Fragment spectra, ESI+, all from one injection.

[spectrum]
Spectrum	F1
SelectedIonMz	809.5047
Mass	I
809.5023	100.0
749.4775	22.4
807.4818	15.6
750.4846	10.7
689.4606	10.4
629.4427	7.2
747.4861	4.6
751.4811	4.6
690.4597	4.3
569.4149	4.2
Losses from the precursor: C2H4O2 to 749.4775, C6H12O6 to 629.4427. Formula: undetermined. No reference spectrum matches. Observed at 724 s.

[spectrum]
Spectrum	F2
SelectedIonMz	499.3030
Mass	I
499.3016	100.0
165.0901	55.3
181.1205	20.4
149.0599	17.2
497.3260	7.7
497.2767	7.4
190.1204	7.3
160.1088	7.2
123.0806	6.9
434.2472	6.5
Ranked ion formulas (unconfirmed): C25H43N2O8+ (score 0.12, explains 82%). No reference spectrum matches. Observed at 727 s.

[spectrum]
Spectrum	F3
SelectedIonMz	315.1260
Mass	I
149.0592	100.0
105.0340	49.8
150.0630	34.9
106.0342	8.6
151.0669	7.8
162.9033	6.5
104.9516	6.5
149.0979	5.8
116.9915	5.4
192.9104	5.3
[M+H]+ of C18H18O5; probably Diethylene glycol dibenzoate, O=C(OCCOCCOC(=O)c1ccccc1)c1ccccc1 or a near isomer. (p = 0.87). Observed at 110 s.
Peak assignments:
- 105.0340 = C7H5O+
- 149.0592 = C9H9O2+
- 149.0979 = C10H13O+
Structure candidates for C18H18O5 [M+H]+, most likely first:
- Diethylene glycol dibenzoate, O=C(OCCOCCOC(=O)c1ccccc1)c1ccccc1 43%
- other 57%

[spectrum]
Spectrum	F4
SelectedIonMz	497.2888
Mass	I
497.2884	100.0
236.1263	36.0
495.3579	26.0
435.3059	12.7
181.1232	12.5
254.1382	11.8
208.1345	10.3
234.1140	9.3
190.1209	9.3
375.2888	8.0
Ion C28H42NaO6+, likely [M+Na]+ of C28H42O6; structure open. This ion alone may not settle the call. (p = 0.77). Observed at 717 s.
Peak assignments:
- 181.1232 = C11H17O2+
- 497.2884 = precursor

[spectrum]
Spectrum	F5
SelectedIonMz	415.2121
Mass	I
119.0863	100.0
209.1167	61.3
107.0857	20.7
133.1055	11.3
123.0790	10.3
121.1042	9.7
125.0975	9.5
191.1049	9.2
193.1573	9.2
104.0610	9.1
Ion C24H31O6+, likely [M+H]+ of C24H30O6; structure open. A better scan would help confirm this. (p = 0.75). Observed at 622 s.
Peak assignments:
- 107.0857 = C8H11+
- 119.0863 = C9H11+
- 123.0790 = C8H11O+
- 125.0975 = C8H13O+
- 191.1049 = C12H15O2+
- 193.1573 = C13H21O+
- 209.1167 = C12H17O3+

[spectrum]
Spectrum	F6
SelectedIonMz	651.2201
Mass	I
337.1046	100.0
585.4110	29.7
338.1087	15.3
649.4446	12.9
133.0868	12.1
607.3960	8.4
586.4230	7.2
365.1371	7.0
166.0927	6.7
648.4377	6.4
Ion formula probably C36H36NaO10+. A better scan would help confirm this. (p = 0.72). Observed at 1200 s.

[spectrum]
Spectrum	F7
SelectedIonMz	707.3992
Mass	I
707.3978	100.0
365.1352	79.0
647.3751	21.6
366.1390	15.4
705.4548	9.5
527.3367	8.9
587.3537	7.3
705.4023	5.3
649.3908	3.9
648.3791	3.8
Losses from the precursor: C2H4O2 to 647.3751, C6H12O6 to 527.3367. Ranked ion formulas (unconfirmed): C31H64O15P+ (score 0.27, explains 86%). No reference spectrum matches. Observed at 703 s.

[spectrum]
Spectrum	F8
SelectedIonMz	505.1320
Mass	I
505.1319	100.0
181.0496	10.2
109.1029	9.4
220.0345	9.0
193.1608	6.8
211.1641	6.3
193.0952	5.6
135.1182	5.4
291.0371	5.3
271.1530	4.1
Low-mass fragments fit 135.1182 C10H15+, 109.1029 C8H13+. Formula: undetermined. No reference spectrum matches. Observed at 522 s.

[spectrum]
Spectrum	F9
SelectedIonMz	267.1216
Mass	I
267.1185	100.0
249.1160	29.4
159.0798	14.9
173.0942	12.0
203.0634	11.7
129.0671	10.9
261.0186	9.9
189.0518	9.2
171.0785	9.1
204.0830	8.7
Formula: undetermined. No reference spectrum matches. Observed at 512 s.

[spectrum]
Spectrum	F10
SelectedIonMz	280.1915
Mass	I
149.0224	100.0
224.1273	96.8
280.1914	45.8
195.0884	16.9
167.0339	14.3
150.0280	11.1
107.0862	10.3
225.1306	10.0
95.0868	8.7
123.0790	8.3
Ion formula probably C16H26NO3+. A better scan would help confirm this. (p = 0.75). Observed at 684 s.
Peak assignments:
- 95.0868 = C7H11+
- 107.0862 = C8H11+
- 123.0790 = C8H11O+
- 149.0224 = C8H5O3+
- 224.1273 = C12H18NO3+ (C4H8 lost)
- 280.1914 = precursor

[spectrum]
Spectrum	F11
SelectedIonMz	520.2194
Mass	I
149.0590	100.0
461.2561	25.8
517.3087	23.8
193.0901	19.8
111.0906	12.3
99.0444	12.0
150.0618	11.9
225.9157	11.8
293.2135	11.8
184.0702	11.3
Formula: undetermined. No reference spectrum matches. Observed at 644 s.

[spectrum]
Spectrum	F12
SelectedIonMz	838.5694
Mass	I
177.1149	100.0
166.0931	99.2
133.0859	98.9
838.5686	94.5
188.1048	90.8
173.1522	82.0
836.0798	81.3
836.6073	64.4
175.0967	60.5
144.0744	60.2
Formula: undetermined. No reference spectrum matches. Observed at 1165 s.

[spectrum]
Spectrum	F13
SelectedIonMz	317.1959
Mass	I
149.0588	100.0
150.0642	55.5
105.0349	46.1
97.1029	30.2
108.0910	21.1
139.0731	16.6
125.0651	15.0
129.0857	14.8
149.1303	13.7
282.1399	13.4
Low-mass fragments fit 97.1029 C7H13+. Formula: undetermined. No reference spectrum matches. Observed at 602 s.

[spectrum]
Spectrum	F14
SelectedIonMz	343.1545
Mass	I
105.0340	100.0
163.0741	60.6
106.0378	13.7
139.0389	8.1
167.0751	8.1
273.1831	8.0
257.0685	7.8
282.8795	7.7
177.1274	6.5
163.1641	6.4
[M+H]+ of C20H22O5; best candidate, uncertain: Di(propylene glycol) dibenzoate, CC(COCC(C)OC(=O)c1ccccc1)OC(=O)c1ccccc1. (p = 0.54). Observed at 1083 s.
Peak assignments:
- 105.0340 = C7H5O+
- 139.0389 = C7H7O3+
- 163.0741 = C10H11O2+
- 177.1274 = C12H17O+
Structure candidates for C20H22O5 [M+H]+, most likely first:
- Di(propylene glycol) dibenzoate, CC(COCC(C)OC(=O)c1ccccc1)OC(=O)c1ccccc1 54%
- 3-(2-benzoyloxypropoxy)propyl benzoate, CC(COCCCOC(=O)c1ccccc1)OC(=O)c1ccccc1 9%
- 2-(2-benzoyloxypropoxy)propyl benzoate, CC(COC(=O)c1ccccc1)OCC(C)OC(=O)c1ccccc1 7%
- 3-(3-benzoyloxypropoxy)propyl benzoate, O=C(OCCCOCCCOC(=O)c1ccccc1)c1ccccc1 6%
- other 24%

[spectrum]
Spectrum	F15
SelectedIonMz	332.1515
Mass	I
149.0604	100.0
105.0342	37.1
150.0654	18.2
[M+NH4]+ of C18H18O5; best candidate, uncertain: Diethylene glycol dibenzoate, O=C(OCCOCCOC(=O)c1ccccc1)c1ccccc1. Likely class: Benzene and substituted derivatives. (p = 0.55). Observed at 116 s.
Peak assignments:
- 105.0342 = C7H5O+
- 149.0604 = C9H9O2+
Structure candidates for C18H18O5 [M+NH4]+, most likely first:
- Diethylene glycol dibenzoate, O=C(OCCOCCOC(=O)c1ccccc1)c1ccccc1 55%
- other 45%

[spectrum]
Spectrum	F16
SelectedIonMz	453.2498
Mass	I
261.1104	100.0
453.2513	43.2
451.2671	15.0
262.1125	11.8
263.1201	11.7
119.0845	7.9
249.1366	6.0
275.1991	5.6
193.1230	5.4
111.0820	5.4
Low-mass fragments fit 111.0820 C7H11O+. Ranked ion formulas (unconfirmed): C25H33N4O4+ (score 0.08, explains 86%). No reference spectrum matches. Observed at 609 s.

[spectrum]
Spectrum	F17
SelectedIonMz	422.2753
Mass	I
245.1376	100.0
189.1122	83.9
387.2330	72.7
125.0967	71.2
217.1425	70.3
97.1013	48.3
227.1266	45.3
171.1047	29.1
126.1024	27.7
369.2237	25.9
Low-mass fragments fit 97.1013 C7H13+. Formula: undetermined. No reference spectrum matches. Observed at 582 s.

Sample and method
Source given for the study: Colostethus panamansis
MS platform: maXis
Sample: extract: ethyl acetate; medium: R2A broth; setting: ventral skin
Study: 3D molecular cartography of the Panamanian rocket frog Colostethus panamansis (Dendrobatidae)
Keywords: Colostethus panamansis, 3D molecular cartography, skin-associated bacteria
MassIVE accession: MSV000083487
